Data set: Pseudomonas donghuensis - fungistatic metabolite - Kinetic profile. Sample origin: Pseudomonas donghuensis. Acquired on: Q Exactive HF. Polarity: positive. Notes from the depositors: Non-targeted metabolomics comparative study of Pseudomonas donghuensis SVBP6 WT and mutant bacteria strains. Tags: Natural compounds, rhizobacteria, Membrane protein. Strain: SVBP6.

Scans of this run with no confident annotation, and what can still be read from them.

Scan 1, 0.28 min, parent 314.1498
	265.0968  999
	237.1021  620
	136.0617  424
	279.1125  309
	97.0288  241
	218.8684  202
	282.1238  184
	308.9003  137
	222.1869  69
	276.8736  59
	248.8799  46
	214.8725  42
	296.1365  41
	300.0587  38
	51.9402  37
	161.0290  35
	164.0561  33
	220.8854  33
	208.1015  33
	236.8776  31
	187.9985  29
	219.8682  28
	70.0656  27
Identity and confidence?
Neutral losses: CH4O to 282.1238, H2O + NH3 to 279.1125. Fragments with one fitting formula: 136.0617 C5H6N5+, 97.0288 C5H5O2+. Possible markers: 136.0617 (protonated adenine).

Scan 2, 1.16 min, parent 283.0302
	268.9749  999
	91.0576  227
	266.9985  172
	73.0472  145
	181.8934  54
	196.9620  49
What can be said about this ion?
Likely inorganic or metal-containing ion.

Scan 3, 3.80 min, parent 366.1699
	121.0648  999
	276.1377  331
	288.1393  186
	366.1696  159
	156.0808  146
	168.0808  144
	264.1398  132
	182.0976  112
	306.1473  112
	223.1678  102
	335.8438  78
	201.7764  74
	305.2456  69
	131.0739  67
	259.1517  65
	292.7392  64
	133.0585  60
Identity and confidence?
Fragments with one fitting formula: 156.0808 C11H10N+, 121.0648 C8H9O+.

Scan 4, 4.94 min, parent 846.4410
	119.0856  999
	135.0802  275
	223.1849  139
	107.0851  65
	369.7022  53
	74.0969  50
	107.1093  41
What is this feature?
Fragments with one fitting formula: 135.0802 C9H11O+, 119.0856 C9H11+, 107.0851 C8H11+.

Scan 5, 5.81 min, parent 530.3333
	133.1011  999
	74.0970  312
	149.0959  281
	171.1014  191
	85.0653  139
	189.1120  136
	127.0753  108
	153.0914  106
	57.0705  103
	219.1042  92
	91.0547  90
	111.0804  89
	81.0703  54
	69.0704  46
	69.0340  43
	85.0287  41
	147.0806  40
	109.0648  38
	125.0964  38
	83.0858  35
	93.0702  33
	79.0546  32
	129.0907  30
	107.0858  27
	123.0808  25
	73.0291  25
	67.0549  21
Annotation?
Fragments with one fitting formula: 171.1014 C9H15O3+, 153.0914 C9H13O2+, 149.0959 C10H13O+, 133.1011 C10H13+, 127.0753 C7H11O2+, 111.0804 C7H11O+, 91.0547 C7H7+, 85.0653 C5H9O+, 81.0703 C6H9+.

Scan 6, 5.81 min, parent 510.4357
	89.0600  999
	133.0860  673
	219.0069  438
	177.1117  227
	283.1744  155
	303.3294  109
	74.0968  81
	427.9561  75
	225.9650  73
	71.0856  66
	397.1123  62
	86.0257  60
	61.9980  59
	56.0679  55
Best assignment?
Ion C27H60NO7+, likely [M+NH4]+ of C27H56O7; structure open.
Peak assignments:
  m/z 283.1744 C12H27O7+
  m/z 71.0856 C5H11+
Ranked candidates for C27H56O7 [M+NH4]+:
  CCCCCCCCCCCCCCCOCCOCCOCCOCCOCCOCCO: 0.36
  CCCCCCCCCCCCCC(C)OCCOCCOCCOCCOCCOCCO (in silico): 0.07
  none of these: 0.57

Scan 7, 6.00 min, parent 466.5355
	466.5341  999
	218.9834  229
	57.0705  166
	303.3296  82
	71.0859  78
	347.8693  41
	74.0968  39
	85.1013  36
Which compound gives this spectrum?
Fragments with one fitting formula: 85.1013 C6H13+, 74.0968 C4H12N+, 71.0859 C5H11+.

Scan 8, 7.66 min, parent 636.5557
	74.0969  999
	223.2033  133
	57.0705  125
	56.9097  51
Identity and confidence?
Ion formula probably C39H74NO5+.
Peak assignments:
  m/z 57.0705 C4H9+

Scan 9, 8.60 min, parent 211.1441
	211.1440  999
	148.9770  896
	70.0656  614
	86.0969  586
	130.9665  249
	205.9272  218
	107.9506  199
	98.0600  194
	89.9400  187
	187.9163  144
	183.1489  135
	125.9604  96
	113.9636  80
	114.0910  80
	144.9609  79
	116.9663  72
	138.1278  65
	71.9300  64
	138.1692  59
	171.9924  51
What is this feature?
The ion is C11H19N2O2+.

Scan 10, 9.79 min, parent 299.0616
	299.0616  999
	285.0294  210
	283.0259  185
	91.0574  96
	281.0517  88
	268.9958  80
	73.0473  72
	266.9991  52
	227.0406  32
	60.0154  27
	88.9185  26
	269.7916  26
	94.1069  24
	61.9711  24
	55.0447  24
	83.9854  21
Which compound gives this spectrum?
Likely metal adduct ion.
